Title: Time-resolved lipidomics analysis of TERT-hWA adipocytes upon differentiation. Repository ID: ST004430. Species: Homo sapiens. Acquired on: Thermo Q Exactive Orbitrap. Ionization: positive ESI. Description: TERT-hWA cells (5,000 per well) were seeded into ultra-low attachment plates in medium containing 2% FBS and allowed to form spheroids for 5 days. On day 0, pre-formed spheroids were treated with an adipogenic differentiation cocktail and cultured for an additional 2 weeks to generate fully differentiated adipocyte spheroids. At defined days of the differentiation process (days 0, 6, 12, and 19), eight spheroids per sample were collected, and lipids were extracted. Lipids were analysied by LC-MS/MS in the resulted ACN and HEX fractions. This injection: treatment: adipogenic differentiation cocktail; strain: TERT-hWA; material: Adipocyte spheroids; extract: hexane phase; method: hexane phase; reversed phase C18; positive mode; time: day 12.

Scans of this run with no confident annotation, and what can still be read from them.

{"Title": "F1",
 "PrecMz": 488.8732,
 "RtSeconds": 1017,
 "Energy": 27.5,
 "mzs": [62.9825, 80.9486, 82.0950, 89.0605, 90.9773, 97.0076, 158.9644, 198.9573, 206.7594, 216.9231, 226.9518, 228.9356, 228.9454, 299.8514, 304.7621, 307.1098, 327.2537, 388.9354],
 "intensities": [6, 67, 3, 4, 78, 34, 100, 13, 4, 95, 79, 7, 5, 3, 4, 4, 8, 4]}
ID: Likely inorganic or metal-containing ion.

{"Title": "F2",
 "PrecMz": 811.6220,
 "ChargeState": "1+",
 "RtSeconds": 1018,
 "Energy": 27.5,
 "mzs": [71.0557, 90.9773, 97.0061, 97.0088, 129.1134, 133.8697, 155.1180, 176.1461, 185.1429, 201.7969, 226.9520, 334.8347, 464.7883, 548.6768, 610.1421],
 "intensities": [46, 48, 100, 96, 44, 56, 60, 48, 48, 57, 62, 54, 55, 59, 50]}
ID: The ion is C49H88KO6+. This ion alone may not settle the call. Some main peaks are unassigned, so the spectrum may be mixed.

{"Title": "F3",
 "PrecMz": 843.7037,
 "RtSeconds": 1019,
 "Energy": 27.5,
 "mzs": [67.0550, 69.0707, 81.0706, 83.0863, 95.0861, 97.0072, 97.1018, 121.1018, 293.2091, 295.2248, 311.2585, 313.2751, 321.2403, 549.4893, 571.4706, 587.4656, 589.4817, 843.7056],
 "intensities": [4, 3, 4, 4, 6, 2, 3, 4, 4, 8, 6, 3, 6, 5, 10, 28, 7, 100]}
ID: Best ion formula, uncertain: C51H96NaO7+.
Annotated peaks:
  67.0550 = C5H7+
  69.0707 = C5H9+
  81.0706 = C6H9+
  83.0863 = C6H11+
  95.0861 = C7H11+
  97.1018 = C7H13+
  121.1018 = C9H13+
  293.2091 = C16H30NaO3+
  295.2248 = C16H32NaO3+
  313.2751 = C19H37O3+
  321.2403 = C18H34NaO3+
  571.4706 = C35H64NaO4+
  587.4656 = C35H64NaO5+
  589.4817 = C35H66NaO5+
  843.7056 = precursor

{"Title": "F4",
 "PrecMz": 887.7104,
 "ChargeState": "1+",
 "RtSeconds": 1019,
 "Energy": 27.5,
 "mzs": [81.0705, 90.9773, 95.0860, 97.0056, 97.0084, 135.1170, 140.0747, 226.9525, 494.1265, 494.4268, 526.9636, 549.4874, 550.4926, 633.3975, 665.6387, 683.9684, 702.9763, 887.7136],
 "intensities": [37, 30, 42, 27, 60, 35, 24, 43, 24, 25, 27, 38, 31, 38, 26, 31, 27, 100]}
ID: The ion is C53H100KO7+. This ion alone may not settle the call.

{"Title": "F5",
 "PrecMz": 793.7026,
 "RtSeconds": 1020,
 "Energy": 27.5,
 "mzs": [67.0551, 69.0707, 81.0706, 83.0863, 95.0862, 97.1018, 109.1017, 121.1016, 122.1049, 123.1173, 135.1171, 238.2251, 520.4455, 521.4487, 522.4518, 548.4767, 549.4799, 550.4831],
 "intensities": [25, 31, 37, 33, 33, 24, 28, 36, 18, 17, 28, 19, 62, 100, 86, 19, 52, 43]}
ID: Fragments with one fitting formula: 135.1171 C10H15+, 123.1173 C9H15+, 121.1016 C9H13+, 109.1017 C8H13+, 97.1018 C7H13+, 95.0862 C7H11+, 83.0863 C6H11+, 81.0706 C6H9+, 69.0707 C5H9+, 67.0551 C5H7+. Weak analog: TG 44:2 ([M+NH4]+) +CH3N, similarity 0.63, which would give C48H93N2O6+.

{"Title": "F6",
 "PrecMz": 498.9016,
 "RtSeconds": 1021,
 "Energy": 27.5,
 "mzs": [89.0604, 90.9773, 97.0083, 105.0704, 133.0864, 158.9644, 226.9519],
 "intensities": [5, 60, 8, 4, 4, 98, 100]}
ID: Reads as salt cluster ion (C7H3O10F6Na6+).

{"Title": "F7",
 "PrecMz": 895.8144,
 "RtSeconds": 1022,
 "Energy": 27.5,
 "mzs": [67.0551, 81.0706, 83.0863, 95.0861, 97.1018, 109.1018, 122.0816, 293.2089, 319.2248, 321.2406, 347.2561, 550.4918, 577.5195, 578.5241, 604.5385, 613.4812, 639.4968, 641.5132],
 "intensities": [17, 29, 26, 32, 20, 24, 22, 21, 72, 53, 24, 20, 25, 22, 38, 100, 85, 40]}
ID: Best ion formula, uncertain: C55H108NO7+. What was isolated is the M+1 isotope of that ion. The spectrum may be mixed.

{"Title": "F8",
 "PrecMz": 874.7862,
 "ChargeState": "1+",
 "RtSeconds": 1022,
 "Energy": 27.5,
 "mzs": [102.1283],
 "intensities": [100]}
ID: Best ion formula, uncertain: C55H104NO6+.

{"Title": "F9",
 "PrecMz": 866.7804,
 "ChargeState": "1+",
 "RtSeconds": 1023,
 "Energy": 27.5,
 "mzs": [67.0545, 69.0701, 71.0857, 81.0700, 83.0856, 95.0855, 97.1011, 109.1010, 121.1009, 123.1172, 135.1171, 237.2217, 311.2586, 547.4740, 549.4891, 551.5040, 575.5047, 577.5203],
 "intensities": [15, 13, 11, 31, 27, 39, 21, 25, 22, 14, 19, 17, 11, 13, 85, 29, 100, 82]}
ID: The ion is C53H104NO7+. Likely class: Glycerolipids.
Annotated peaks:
  67.0545 = C5H7+
  69.0701 = C5H9+
  71.0857 = C5H11+
  81.0700 = C6H9+
  83.0856 = C6H11+
  95.0855 = C7H11+
  97.1011 = C7H13+
  109.1010 = C8H13+
  121.1009 = C9H13+
  123.1172 = C9H15+
  135.1171 = C10H15+
  237.2217 = C16H29O+
  311.2586 = C19H35O3+
  549.4891 = C35H65O4+
  551.5040 = C35H67O4+
  577.5203 = C37H69O4+

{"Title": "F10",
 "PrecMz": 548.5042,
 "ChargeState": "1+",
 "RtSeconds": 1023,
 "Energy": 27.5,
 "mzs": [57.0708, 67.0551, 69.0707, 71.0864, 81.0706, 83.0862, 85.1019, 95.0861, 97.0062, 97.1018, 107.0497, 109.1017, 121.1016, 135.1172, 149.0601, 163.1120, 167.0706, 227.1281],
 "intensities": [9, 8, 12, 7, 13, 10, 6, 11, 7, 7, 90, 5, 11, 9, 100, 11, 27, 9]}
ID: [M+NH4]+ of C35H62O3; probably Irganox 1076, CCCCCCCCCCCCCCCCCCOC(=O)CCc1cc(C(C)(C)C)c(O)c(C(C)(C)C)c1 or a near isomer. Likely class: Fatty Acyls.
Possible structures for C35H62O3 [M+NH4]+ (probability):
  Irganox 1076, CCCCCCCCCCCCCCCCCCOC(=O)CCc1cc(C(C)(C)C)c(O)c(C(C)(C)C)c1, p=0.33
  octadecyl 3-(2,3-ditert-butyl-4-hydroxyphenyl)propanoate, CCCCCCCCCCCCCCCCCCOC(=O)CCc1ccc(O)c(C(C)(C)C)c1C(C)(C)C, p=0.05
  something else, p=0.62
Annotated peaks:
  57.0708 = C4H9+
  67.0551 = C5H7+
  69.0707 = C5H9+
  71.0864 = C5H11+
  81.0706 = C6H9+
  83.0862 = C6H11+
  85.1019 = C6H13+
  95.0861 = C7H11+
  97.1018 = C7H13+
  107.0497 = C7H7O+
  109.1017 = C8H13+
  121.1016 = C9H13+
  135.1172 = C10H15+
  149.0601 = C9H9O2+
  163.1120 = C11H15O+
  167.0706 = C9H11O3+

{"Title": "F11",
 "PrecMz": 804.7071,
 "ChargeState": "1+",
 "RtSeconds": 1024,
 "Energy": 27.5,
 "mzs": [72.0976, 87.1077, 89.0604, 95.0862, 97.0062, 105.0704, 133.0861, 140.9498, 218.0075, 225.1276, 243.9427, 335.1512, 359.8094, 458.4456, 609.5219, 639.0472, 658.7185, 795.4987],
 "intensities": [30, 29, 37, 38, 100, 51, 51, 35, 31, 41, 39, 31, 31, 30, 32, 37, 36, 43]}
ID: Best ion formula, uncertain: C50H94NO6+. This scan alone may not settle the call. Some main peaks are unassigned, so the spectrum may be mixed.

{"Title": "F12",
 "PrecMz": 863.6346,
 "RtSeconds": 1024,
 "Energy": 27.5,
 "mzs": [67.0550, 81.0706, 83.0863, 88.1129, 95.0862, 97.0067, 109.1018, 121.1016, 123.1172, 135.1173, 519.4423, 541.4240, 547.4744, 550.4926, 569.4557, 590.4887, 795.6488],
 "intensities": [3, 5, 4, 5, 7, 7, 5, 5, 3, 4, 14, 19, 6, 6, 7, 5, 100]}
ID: Fragments with one fitting formula: 121.1016 C9H13+, 95.0862 C7H11+, 81.0706 C6H9+.

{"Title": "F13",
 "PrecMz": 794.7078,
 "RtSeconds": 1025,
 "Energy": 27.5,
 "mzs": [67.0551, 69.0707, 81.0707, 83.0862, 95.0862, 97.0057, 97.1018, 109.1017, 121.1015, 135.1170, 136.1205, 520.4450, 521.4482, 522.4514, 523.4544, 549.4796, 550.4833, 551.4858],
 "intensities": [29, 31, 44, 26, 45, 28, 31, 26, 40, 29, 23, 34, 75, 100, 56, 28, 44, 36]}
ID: Fragments with one fitting formula: 135.1170 C10H15+, 121.1015 C9H13+, 109.1017 C8H13+, 97.1018 C7H13+, 95.0862 C7H11+, 83.0862 C6H11+, 81.0707 C6H9+, 69.0707 C5H9+, 67.0551 C5H7+.

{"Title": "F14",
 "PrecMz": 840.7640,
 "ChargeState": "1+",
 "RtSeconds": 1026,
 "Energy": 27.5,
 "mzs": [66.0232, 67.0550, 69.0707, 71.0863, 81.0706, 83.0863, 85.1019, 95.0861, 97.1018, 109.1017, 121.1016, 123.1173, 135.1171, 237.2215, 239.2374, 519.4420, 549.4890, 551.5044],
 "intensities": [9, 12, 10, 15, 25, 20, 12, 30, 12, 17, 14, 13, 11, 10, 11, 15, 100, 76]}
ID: The ion is C51H102NO7+. Likely class: Glycerolipids.
Annotated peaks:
  67.0550 = C5H7+
  69.0707 = C5H9+
  71.0863 = C5H11+
  81.0706 = C6H9+
  83.0863 = C6H11+
  85.1019 = C6H13+
  95.0861 = C7H11+
  97.1018 = C7H13+
  109.1017 = C8H13+
  121.1016 = C9H13+
  123.1173 = C9H15+
  135.1171 = C10H15+
  237.2215 = C16H29O+
  239.2374 = C16H31O+
  551.5044 = C35H67O4+

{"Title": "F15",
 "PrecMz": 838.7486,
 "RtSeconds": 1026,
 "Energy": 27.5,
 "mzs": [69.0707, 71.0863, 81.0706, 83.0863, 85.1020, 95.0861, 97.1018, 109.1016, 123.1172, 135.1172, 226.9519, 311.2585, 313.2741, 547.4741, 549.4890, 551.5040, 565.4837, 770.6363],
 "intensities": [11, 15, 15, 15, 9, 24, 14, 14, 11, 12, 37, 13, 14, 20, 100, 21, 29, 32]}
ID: Best ion formula, uncertain: C51H100NO7+.
Annotated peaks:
  69.0707 = C5H9+
  71.0863 = C5H11+
  81.0706 = C6H9+
  83.0863 = C6H11+
  85.1020 = C6H13+
  95.0861 = C7H11+
  97.1018 = C7H13+
  109.1016 = C8H13+
  123.1172 = C9H15+
  135.1172 = C10H15+
  311.2585 = C19H35O3+
  313.2741 = C19H37O3+
  549.4890 = C35H65O4+
  551.5040 = C35H67O4+
  565.4837 = C35H65O5+

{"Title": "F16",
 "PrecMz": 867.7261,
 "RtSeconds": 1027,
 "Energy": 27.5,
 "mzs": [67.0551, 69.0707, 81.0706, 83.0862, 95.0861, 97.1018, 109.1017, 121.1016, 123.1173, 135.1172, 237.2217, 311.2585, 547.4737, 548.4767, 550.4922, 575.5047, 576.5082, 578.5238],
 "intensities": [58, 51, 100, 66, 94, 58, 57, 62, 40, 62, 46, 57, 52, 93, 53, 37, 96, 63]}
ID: Best ion formula, uncertain: C55H96NO6+. The spectrum may be mixed.

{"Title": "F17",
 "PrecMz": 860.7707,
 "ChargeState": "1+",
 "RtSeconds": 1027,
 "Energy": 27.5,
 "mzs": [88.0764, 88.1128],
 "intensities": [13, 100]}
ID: Best ion formula, uncertain: C54H102NO6+.

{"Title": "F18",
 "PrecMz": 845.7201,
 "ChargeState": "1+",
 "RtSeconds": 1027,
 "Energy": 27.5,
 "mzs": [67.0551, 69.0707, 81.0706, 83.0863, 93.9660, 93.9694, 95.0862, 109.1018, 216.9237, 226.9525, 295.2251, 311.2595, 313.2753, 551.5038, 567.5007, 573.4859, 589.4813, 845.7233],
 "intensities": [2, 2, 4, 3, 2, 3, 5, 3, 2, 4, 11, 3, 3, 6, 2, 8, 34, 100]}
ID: Best ion formula, uncertain: C51H98NaO7+.
Annotated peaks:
  67.0551 = C5H7+
  69.0707 = C5H9+
  81.0706 = C6H9+
  83.0863 = C6H11+
  95.0862 = C7H11+
  109.1018 = C8H13+
  295.2251 = C16H32NaO3+
  311.2595 = C19H35O3+
  313.2753 = C19H37O3+
  573.4859 = C35H66NaO4+
  589.4813 = C35H66NaO5+
  845.7233 = precursor

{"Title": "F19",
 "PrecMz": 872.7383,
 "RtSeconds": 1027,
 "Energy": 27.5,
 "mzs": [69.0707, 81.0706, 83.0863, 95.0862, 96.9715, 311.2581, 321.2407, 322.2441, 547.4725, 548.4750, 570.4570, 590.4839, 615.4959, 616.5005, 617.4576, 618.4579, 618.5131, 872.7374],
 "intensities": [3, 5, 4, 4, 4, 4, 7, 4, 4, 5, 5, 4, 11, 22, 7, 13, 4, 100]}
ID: The ion is C53H100NaO7+. What was isolated is the M+1 isotope of that ion.

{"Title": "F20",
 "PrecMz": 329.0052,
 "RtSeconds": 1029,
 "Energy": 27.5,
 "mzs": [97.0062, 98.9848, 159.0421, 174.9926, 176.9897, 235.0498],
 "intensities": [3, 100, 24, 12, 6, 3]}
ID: Best ion formula, uncertain: C9H19Cl3O4P+. What was isolated is the M+2 isotope of that ion.

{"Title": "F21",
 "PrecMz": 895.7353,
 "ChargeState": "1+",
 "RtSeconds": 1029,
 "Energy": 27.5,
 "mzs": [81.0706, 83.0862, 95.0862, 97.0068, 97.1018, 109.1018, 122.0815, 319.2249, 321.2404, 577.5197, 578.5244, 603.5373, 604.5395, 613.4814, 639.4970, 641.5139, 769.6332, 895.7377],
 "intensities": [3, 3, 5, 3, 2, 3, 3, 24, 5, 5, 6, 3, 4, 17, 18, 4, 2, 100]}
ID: Best ion formula, uncertain: C55H100NaO7+.
Annotated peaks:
  81.0706 = C6H9+
  83.0862 = C6H11+
  95.0862 = C7H11+
  97.1018 = C7H13+
  109.1018 = C8H13+
  319.2249 = C18H32NaO3+
  321.2404 = C18H34NaO3+
  613.4814 = C37H66NaO5+
  639.4970 = C39H68NaO5+
  769.6332 = C47H86NaO6+ (C8H14O lost)
  895.7377 = precursor

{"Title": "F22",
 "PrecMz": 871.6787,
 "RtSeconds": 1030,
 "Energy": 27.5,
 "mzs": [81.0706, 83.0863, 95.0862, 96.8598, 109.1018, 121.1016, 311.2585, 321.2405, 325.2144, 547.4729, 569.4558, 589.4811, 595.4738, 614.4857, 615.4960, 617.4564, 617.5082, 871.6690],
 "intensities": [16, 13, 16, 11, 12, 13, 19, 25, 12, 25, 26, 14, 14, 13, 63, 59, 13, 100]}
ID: C55H92NaO6+; most likely C55H92O6 as [M+Na]+. No structure assigned. Likely class: Glycerolipids. The spectrum may be mixed.
Annotated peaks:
  81.0706 = C6H9+
  83.0863 = C6H11+
  95.0862 = C7H11+
  109.1018 = C8H13+
  121.1016 = C9H13+
  321.2405 = C18H34NaO3+
  325.2144 = C20H30NaO2+
  569.4558 = C35H62NaO4+
  589.4811 = C35H66NaO5+
  615.4960 = C37H68NaO5+

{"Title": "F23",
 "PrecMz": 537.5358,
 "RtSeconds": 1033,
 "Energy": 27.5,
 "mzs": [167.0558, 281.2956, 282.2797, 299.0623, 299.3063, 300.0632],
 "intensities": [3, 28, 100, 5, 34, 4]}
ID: [M+H]+ of C34H68N2O2; probably N-[2-(hexadecanoylamino)ethyl]hexadecanamide, CCCCCCCCCCCCCCCC(=O)NCCNC(=O)CCCCCCCCCCCCCCC or a near isomer. Likely class: Fatty Acyls.
Possible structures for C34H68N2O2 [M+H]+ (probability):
  N-[2-(hexadecanoylamino)ethyl]hexadecanamide, CCCCCCCCCCCCCCCC(=O)NCCNC(=O)CCCCCCCCCCCCCCC, p=0.73
  2-hexyl-N-[2-(2-hexyldecanoylamino)ethyl]decanamide, CCCCCCCCC(CCCCCC)C(=O)NCCNC(=O)C(CCCCCC)CCCCCCCC, p=0.04
  something else, p=0.23
Annotated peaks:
  281.2956 = C18H37N2+
  282.2797 = C18H36NO+
  299.3063 = C18H39N2O+

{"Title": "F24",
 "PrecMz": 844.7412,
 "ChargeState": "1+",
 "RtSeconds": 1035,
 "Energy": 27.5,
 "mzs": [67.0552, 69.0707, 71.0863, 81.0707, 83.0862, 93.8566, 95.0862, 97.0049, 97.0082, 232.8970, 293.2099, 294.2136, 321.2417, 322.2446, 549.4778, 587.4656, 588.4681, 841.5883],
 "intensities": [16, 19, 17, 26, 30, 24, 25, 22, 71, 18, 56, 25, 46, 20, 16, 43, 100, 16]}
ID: Best ion formula, uncertain: C53H98NO6+. This scan alone may not settle the call.

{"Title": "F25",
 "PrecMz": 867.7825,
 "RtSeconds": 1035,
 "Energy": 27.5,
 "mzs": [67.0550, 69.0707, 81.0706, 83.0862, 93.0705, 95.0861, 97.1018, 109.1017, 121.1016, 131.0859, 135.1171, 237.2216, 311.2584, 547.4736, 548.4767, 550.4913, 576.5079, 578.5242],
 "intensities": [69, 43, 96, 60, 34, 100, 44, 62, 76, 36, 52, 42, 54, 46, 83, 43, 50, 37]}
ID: Best ion formula, uncertain: C53H104NO7+. The spectrum may be mixed.
